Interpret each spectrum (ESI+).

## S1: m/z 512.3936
81.070:11.5 C6H9+ | 84.081:4.3 C5H10N+ | 102.091:22.8 C5H12NO+ | 123.117:35.3 C9H15+ | 255.231:42.3 C16H31O2+ | 312.289:100.0 C19H38NO2+ | 313.292:10.1 | 338.305:4.2 C21H40NO2+ | 378.323:6.2 | 512.394:60.4 precursor
-> C29H54NO6+; most likely C29H53NO6 as [M+H]+. No structure assigned. Retention time: 6.9 min.
Chance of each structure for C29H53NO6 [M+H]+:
- CCCCCCCCCCCCCC(=O)OCCN1C(C)(C)CC(OC(=O)CCC(=O)O)CC1(C)C (in silico): 0.17
- not listed: 0.83

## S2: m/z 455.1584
95.085:4.0 C7H11+ | 99.080:5.6 C6H11O+ | 119.085:6.7 C9H11+ | 135.080:3.8 C9H11O+ | 179.067:10.4 C8H12NaO3+ | 203.106:8.4 C13H15O2+ | 263.127:4.3 C15H19O4+ | 409.273:4.0 | 437.305:11.6 | 455.159:100.0 precursor
-> C24H29ClNaO5+; most likely C24H29ClO5 as [M+Na]+. No structure assigned. A better scan would help confirm this. Retention time: 6.8 min.

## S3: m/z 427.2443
69.070:3.9 C5H9+ | 81.070:3.6 C6H9+ | 95.085:4.2 C7H11+ | 119.085:2.2 C9H11+ | 173.095:3.2 C12H13O+ | 177.052:23.4 C8H10NaO3+ | 273.182:53.1 C16H26NaO2+ | 274.185:5.6 | 409.316:3.0 | 427.243:100.0 precursor
-> C24H36NaO5+; most likely C24H36O5 as [M+Na]+. No structure assigned. Retention time: 6.9 min.

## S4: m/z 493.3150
69.070:100.0 C5H9+ | 81.070:62.5 C6H9+ | 83.085:53.7 C6H11+ | 95.085:90.3 C7H11+ | 107.085:43.1 C8H11+ | 109.101:51.7 C8H13+ | 147.117:52.1 C11H15+ | 235.096:44.2 C13H15O4+ | 300.204:57.6 | 493.315:67.0 precursor
-> C28H45O7+; most likely C28H44O7 as [M+H]+. No structure assigned. Retention time: 6.8 min.

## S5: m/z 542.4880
72.081:3.2 | 86.060:2.0 | 98.060:3.3 | 134.045:1.8 | 156.138:1.8 | 182.154:5.9 C11H20NO+ | 200.164:100.0 C11H22NO2+ | 201.167:5.8 | 326.304:8.6 C20H40NO2+ | 542.488:87.7 precursor
-> Best ion formula, uncertain: C31H64N3O4+. Retention time: 7.0 min.

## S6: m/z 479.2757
109.101:3.3 C8H13+ | 353.208:40.8 C21H30NaO3+ | 354.211:5.0 | 394.168:3.0 | 394.233:1.4 | 412.178:8.9 | 413.184:1.2 | 435.194:4.2 | 443.240:1.4 | 479.275:100.0 precursor
-> Best ion formula, uncertain: C28H40NaO5+. A better scan would help confirm this. Retention time: 7.2 min.

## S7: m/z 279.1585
57.070:8.4 C4H9+ | 67.054:6.7 C5H7+ | 71.085:5.7 C5H11+ | 81.070:10.7 C6H9+ | 95.085:10.9 C7H11+ | 99.080:6.7 C6H11O+ | 109.101:5.5 C8H13+ | 140.034:12.3 | 149.023:100.0 C8H5O3+ | 219.065:9.3
-> C16H23O4+; most likely C16H22O4 as [M+H]+. No structure assigned. Class: Benzene and substituted derivatives. Retention time: 7.0 min.
Chance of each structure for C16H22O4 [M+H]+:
- Dibutyl phthalate, CCCCOC(=O)c1ccccc1C(=O)OCCCC: 0.30
- Diisobutyl phthalate, CC(C)COC(=O)c1ccccc1C(=O)OCC(C)C: 0.06
- di-sec-butyl phthalate, CCC(C)OC(=O)c1ccccc1C(=O)OC(C)CC: 0.03
- not listed: 0.61

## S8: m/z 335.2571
67.054:44.1 C5H7+ | 79.054:18.3 C6H7+ | 81.070:51.1 C6H9+ | 93.070:29.6 C7H9+ | 95.085:50.0 C7H11+ | 107.085:17.5 C8H11+ | 109.101:25.4 C8H13+ | 121.101:19.4 | 257.080:19.8 | 335.257:100.0 precursor
-> A weak lead: MG 18:3, C21H36O4, [M+H-H2O]+. Retention time: 7.1 min.

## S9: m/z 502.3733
71.085:45.4 C5H11+ | 85.101:26.7 C6H13+ | 89.059:100.0 | 121.064:41.6 C8H9O+ | 133.086:64.1 | 165.091:34.1 C10H13O2+ | 247.205:23.4 C17H27O+ | 291.231:30.0 | 359.205:46.5 C18H31O7+ | 485.346:30.4 C27H49O7+ (NH3 lost)
-> [M+NH4]+ of C27H48O7; a weak lead is CCCCCCCCCc1ccc(OCCOCCOCCOCCOCCOCCO)cc1 or something close to it. Class: Benzene and substituted derivatives. Retention time: 7.1 min.
Chance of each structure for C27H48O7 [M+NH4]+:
- CCCCCCC(C)(C)c1ccc(OCCOCCOCCOCCOCCOCCO)cc1: 0.21
- CCCCCCCCCc1ccc(OCCOCCOCCOCCOCCOCCO)cc1: 0.14
- not listed: 0.65

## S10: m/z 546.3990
71.085:40.2 C5H11+ | 85.101:24.5 C6H13+ | 89.059:100.0 | 121.065:29.0 C8H9O+ | 133.086:66.6 | 165.091:23.6 C10H13O2+ | 177.112:21.7 | 247.205:24.3 C17H27O+ | 291.231:30.3 C19H31O2+ | 529.372:23.2 C29H53O8+ (NH3 lost)
-> [M+NH4]+ of C29H52O8; a weak lead is CCCCCCCCCc1ccc(OCCOCCOCCOCCOCCOCCOCCO)cc1 or something close to it. Class: Benzene and substituted derivatives. Retention time: 7.1 min.
Chance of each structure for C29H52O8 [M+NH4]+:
- CCCCCCCCCc1ccc(OCCOCCOCCOCCOCCOCCOCCO)cc1: 0.22
- CCCCCCC(C)(C)c1ccc(OCCOCCOCCOCCOCCOCCOCCO)cc1: 0.18
- not listed: 0.60

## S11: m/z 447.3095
147.117:10.2 C11H15+ | 161.132:19.9 C12H17+ | 255.210:74.6 C19H27+ | 271.205:17.2 C19H27O+ | 272.209:32.0 | 273.221:100.0 C19H29O+ | 274.224:10.9 | 392.066:28.9 | 429.105:33.6 | 447.310:30.0 precursor
-> C27H43O5+; most likely C27H42O5 as [M+H]+. No structure assigned. Retention time: 6.8 min.
Chance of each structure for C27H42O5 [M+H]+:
- CC1COC2(OC3CC4C5CCC6CC(O)CCC6(C)C5CCC4(C)C3C2C)C(O)C1=O: 0.10
- CC1C2C(CC3C4CCC5CC(O)CCC5(C)C4CCC32C)OC12CCC(C(=O)O)CO2 (in silico): 0.07
- not listed: 0.83

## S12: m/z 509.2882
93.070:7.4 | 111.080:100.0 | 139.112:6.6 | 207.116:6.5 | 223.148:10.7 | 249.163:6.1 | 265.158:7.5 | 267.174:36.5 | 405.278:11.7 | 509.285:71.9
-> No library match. Formula candidates: C31H41O6+ 0.83; C23H45N2O8S+ 0.10. Under C31H41O6+: peaks explained: 405.278 C28H37O2+, 267.174 C19H23O+, 265.158 C19H21O+, 249.163 C19H21+, 223.148 C17H19+, 207.116 C16H15+, 139.112 C9H15O+, 111.080 C7H11O+, 93.070 C7H9+. Retention time: 7.1 min.

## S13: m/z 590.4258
57.070:16.1 C4H9+ | 71.085:41.1 C5H11+ | 85.101:25.3 C6H13+ | 89.059:100.0 | 121.064:21.6 C8H9O+ | 133.086:66.8 | 165.091:15.3 C10H13O2+ | 177.112:20.5 | 247.205:22.7 C17H27O+ | 291.231:32.7 C19H31O2+
-> [M+NH4]+ of C31H56O9; a weak lead is CCCCCCCCCc1ccc(OCCOCCOCCOCCOCCOCCOCCOCCO)cc1 or something close to it. Class: Phenol ethers. Retention time: 7.1 min.
Chance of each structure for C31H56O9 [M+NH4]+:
- CCCCCCCCCc1ccc(OCCOCCOCCOCCOCCOCCOCCOCCO)cc1: 0.30
- CCCCCCC(C)(C)c1ccc(OCCOCCOCCOCCOCCOCCOCCOCCO)cc1: 0.20
- not listed: 0.50

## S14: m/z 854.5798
71.085:35.1 C5H11+ | 85.101:20.3 C6H13+ | 87.044:31.4 C4H7O2+ | 89.059:100.0 C4H9O2+ | 121.065:11.3 C8H9O+ | 131.070:12.2 C6H11O3+ | 133.086:62.1 C6H13O3+ | 177.112:19.4 C8H17O4+ | 247.205:21.5 C17H27O+ | 291.231:22.5 C19H31O2+
-> [M+NH4]+ of C43H80O15; a weak lead is CCCCCCCCCc1ccc(OCCOCCOCCOCCOCCOCCOCCOCCOCCOCCOCCOCCOCCOCCO)cc1 or something close to it. Class: Phenol ethers. Retention time: 7.0 min.
Chance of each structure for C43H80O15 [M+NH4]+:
- CCCCCCCCCc1ccc(OCCOCCOCCOCCOCCOCCOCCOCCOCCOCCOCCOCCOCCOCCO)cc1: 0.33
- CCC(C)CCC(CC)c1ccc(OCCOCCOCCOCCOCCOCCOCCOCCOCCOCCOCCOCCOCCOCCO)cc1: 0.06
- CCCCCCC(C)(C)c1ccc(OCCOCCOCCOCCOCCOCCOCCOCCOCCOCCOCCOCCOCCOCCO)cc1: 0.04
- not listed: 0.57

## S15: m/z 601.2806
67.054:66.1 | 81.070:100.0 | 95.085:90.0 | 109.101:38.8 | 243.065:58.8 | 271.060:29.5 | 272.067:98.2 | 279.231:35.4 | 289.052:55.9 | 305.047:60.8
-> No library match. No formula scored well. Small ions: 109.101 C8H13+, 95.085 C7H11+, 81.070 C6H9+, 67.054 C5H7+. Retention time: 7.1 min.

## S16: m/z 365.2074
95.085:6.6 C7H11+ | 109.101:7.9 C8H13+ | 121.101:7.1 | 168.101:11.0 | 177.052:93.1 C8H10NaO3+ | 189.163:9.4 C14H21+ | 198.112:48.5 | 329.210:15.7 C21H29O3+ (CHNa lost) | 347.220:9.0 | 365.208:100.0 precursor
-> C22H30NaO3+; most likely C22H30O3 as [M+Na]+. No structure assigned. Retention time: 7.0 min.

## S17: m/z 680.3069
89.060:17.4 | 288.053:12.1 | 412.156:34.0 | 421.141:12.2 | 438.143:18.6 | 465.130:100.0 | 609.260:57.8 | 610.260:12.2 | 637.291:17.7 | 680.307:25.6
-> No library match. No formula scored well. Small ions: 89.060 C4H9O2+. Retention time: 7.2 min.

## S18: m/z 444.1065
69.070:1.5 | 315.088:4.6 | 327.087:1.8 | 383.077:1.5 | 398.102:1.5 | 400.185:2.0 | 411.073:1.3 | 426.096:100.0 C25H16NO6+ (H2O lost) | 427.101:15.9 | 444.106:35.3 precursor
-> C25H18NO7+; most likely C25H17NO7 as [M+H]+. No structure assigned. Retention time: 7.0 min.
Chance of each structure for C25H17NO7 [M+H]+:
- COc1ccc2c3c(n(-c4ccc(O)c(C(=O)O)c4)c(=O)c2c1OC)-c1ccccc1C3=O: 0.35
- not listed: 0.65

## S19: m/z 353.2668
67.054:30.2 C5H7+ | 81.070:41.8 C6H9+ | 93.070:26.1 C7H9+ | 95.085:51.5 C7H11+ | 107.085:25.3 C8H11+ | 109.101:28.2 C8H13+ | 243.210:25.1 C18H27+ | 261.221:59.1 C18H29O+ (CH9NaO3 lost) | 320.229:94.3 | 353.265:100.0 precursor
-> Best ion formula, uncertain: C19H38NaO4+. Another ion of the same compound would help confirm this. Retention time: 6.9 min.

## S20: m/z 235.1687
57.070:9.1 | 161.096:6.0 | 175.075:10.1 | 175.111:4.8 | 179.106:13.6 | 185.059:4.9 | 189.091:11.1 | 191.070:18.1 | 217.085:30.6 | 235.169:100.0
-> C15H23O2+; most likely C15H22O2 as [M+H]+. No structure assigned. Retention time: 7.1 min.

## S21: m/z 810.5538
57.070:15.5 C4H9+ | 71.085:38.5 C5H11+ | 85.101:22.0 C6H13+ | 87.044:30.5 C4H7O2+ | 89.059:100.0 C4H9O2+ | 121.064:10.5 C8H9O+ | 133.086:58.2 C6H13O3+ | 177.112:16.4 C8H17O4+ | 247.205:20.8 C17H27O+ | 291.231:22.5 C19H31O2+
-> [M+NH4]+ of C41H76O14; a weak lead is CCCCCCCCCc1ccc(OCCOCCOCCOCCOCCOCCOCCOCCOCCOCCOCCOCCOCCO)cc1 or something close to it. Retention time: 7.0 min.
Chance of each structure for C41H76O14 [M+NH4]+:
- CCCCCCCCCc1ccc(OCCOCCOCCOCCOCCOCCOCCOCCOCCOCCOCCOCCOCCO)cc1: 0.23
- CCCCCCC(C)(C)c1ccc(OCCOCCOCCOCCOCCOCCOCCOCCOCCOCCOCCOCCOCCO)cc1: 0.05
- CCC(C)CCC(CC)c1ccc(OCCOCCOCCOCCOCCOCCOCCOCCOCCOCCOCCOCCOCCO)cc1: 0.05
- CCCCCC(C)(CC)c1ccc(OCCOCCOCCOCCOCCOCCOCCOCCOCCOCCOCCOCCOCCO)cc1: 0.03
- not listed: 0.64

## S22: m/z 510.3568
69.070:10.4 C5H9+ | 83.085:3.3 | 149.132:3.1 | 157.101:22.7 C12H13+ | 159.116:23.9 C12H15+ | 171.116:6.4 C13H15+ | 197.132:2.9 | 253.195:3.8 | 377.319:100.0 C28H41+ | 378.323:17.1
-> Best ion formula, uncertain: C32H48NO4+. Retention time: 6.8 min.

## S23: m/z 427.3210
69.070:14.2 C5H9+ | 81.070:16.7 C6H9+ | 95.085:22.1 C7H11+ | 99.080:11.9 C6H11O+ | 107.085:11.8 C8H11+ | 123.117:12.6 C9H15+ | 175.111:22.5 C12H15O+ | 316.091:12.4 | 409.311:36.5 | 427.322:100.0 precursor
-> Ion formula C28H43O3+; adduct and structure open. Class: Steroids and steroid derivatives. Retention time: 6.8 min.

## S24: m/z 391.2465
57.070:10.4 C4H9+ | 71.085:16.0 C5H11+ | 81.070:8.1 C6H9+ | 95.085:8.4 C7H11+ | 123.044:9.6 C7H7O2+ | 149.023:100.0 C8H5O3+ | 167.034:13.3 C8H7O4+ | 251.200:7.3 C16H27O2+ | 373.237:6.8 C23H33O4+ (H2O lost) | 391.243:12.9 precursor
-> Ion formula C23H35O5+; adduct and structure open. A better scan would help confirm this. Retention time: 6.8 min.

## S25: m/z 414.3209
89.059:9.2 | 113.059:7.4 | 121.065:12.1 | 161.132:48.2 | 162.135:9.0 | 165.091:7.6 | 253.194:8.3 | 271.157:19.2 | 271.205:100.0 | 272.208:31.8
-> Ion formula C23H44NO5+; adduct and structure open. A better scan would help confirm this. Some main peaks are unassigned, so the spectrum may be mixed. Retention time: 7.1 min.

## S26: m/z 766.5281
57.070:15.2 C4H9+ | 71.085:35.3 C5H11+ | 85.101:22.0 C6H13+ | 87.044:26.8 C4H7O2+ | 89.059:100.0 C4H9O2+ | 121.065:10.5 C8H9O+ | 133.086:64.3 C6H13O3+ | 177.112:20.0 C8H17O4+ | 247.205:19.7 C17H27O+ | 291.231:23.8 C19H31O2+
-> [M+NH4]+ of C39H72O13; a weak lead is CCCCCCCCCc1ccc(OCCOCCOCCOCCOCCOCCOCCOCCOCCOCCOCCOCCO)cc1 or something close to it. Retention time: 7.0 min.
Chance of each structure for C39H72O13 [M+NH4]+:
- CCCCCCCCCc1ccc(OCCOCCOCCOCCOCCOCCOCCOCCOCCOCCOCCOCCO)cc1: 0.33
- CCCCCCC(C)(C)c1ccc(OCCOCCOCCOCCOCCOCCOCCOCCOCCOCCOCCOCCO)cc1: 0.04
- not listed: 0.63

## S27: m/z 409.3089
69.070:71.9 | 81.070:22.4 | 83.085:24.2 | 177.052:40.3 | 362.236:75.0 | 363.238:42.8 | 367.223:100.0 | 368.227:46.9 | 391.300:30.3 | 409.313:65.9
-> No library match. No formula scored well. Small ions: 83.085 C6H11+, 81.070 C6H9+, 69.070 C5H9+. Retention time: 7.2 min.

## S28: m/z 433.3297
147.116:8.6 C11H15+ | 160.051:8.7 | 161.132:9.7 C12H17+ | 255.210:78.3 C19H27+ | 256.214:10.0 | 273.221:100.0 C19H29O+ | 274.224:12.2 | 357.278:8.5 C24H37O2+ (C3H8O2 lost) | 415.320:35.4 C27H43O3+ (H2O lost) | 433.330:28.6 precursor
-> [M+H]+ of C27H44O4; a weak lead is Barbourgenin, CC1C2C(CC3C4CCC5CC(O)CCC5(C)C4CCC32C)OC12CCC(CO)CO2 or something close to it. Retention time: 7.0 min.

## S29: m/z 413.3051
85.065:5.6 C5H9O+ | 113.059:6.0 C6H9O2+ | 119.085:4.5 C9H11+ | 161.132:39.9 C12H17+ | 214.107:5.1 | 253.194:7.9 C19H25+ | 271.205:100.0 C19H27O+ | 272.208:12.7 | 355.262:6.2 C24H35O2+ (C3H6O lost) | 413.303:21.3 precursor
-> C27H41O3+; most likely C27H40O3 as [M+H]+. No structure assigned. Retention time: 6.8 min.

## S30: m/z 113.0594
67.054:2.2 | 68.049:2.5 | 69.033:64.5 C4H5O+ (C2H4O lost) | 69.070:3.4 C5H9+ (CO2 lost) | 70.029:4.6 | 70.065:2.9 | 79.054:3.9 | 96.008:2.6 | 96.081:6.0 | 113.059:100.0 precursor
-> [M+H-H2O]+ of C6H10O3; best candidate, uncertain: (Hydroxyethyl)methacrylate, C=C(C)C(=O)OCCO. Retention time: 7.0 min.
Chance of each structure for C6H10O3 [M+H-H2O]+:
- (Hydroxyethyl)methacrylate, C=C(C)C(=O)OCCO: 0.67
- not listed: 0.33

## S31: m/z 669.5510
308.219:1.6 | 346.271:100.0 C20H37NNaO2+ | 347.274:11.1 | 375.296:4.5 C21H40N2NaO2+ | 421.304:9.5 | 460.352:3.5 | 478.325:3.0 | 504.340:2.8 | 522.350:16.9 | 523.355:1.7
-> Best ion formula, uncertain: C40H74N2NaO4+. Retention time: 7.2 min.

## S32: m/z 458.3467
57.070:24.2 C4H9+ | 71.085:55.0 C5H11+ | 85.101:33.6 C6H13+ | 89.059:96.1 | 121.064:71.0 C8H9O+ | 133.086:64.5 | 165.091:49.2 C10H13O2+ | 209.117:20.6 C12H17O3+ | 315.179:100.0 C16H27O6+ | 441.320:29.3 C25H45O6+ (NH3 lost)
-> [M+NH4]+ of C25H44O6; a weak lead is CCCCCCCCCc1ccc(OCCOCCOCCOCCOCCO)cc1 or something close to it. Class: Benzene and substituted derivatives. Retention time: 7.1 min.
Chance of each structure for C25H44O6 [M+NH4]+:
- CCCCCCC(C)(C)c1ccc(OCCOCCOCCOCCOCCO)cc1: 0.28
- CCCCCCCCCc1ccc(OCCOCCOCCOCCOCCO)cc1: 0.14
- not listed: 0.58

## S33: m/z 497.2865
156.138:11.0 | 229.083:1.9 C12H14NaO3+ | 236.149:1.0 | 325.213:6.4 C20H30NaO2+ | 353.208:7.7 C21H30NaO3+ | 354.211:1.3 | 371.218:32.6 C21H32NaO4+ | 372.221:4.3 | 456.167:1.2 | 497.285:100.0 precursor
-> C28H42NaO6+; most likely C28H42O6 as [M+Na]+. No structure assigned. Class: Prenol lipids. Retention time: 6.9 min.

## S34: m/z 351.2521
69.070:10.7 C5H9+ | 95.085:12.7 C7H11+ | 107.085:8.9 C8H11+ | 109.101:11.5 C8H13+ | 135.080:10.3 C9H11O+ | 173.117:15.6 C9H17O3+ | 177.127:17.4 C12H17O+ | 319.226:100.0 C20H31O3+ (CH4O lost) | 320.229:12.4 | 351.252:18.0 precursor
-> C21H35O4+; most likely C21H34O4 as [M+H]+. No structure assigned. Retention time: 6.9 min.

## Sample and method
Source: Alternaria
MS platform: Q Exactive
Preparation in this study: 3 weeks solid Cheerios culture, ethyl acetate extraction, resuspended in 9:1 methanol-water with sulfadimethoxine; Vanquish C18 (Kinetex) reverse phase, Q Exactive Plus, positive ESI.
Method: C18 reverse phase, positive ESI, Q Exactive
Extract: ethyl acetate
Time: 3 weeks
Material: fungal culture extract
Project: Chemical and Genetic Fungal Diversity
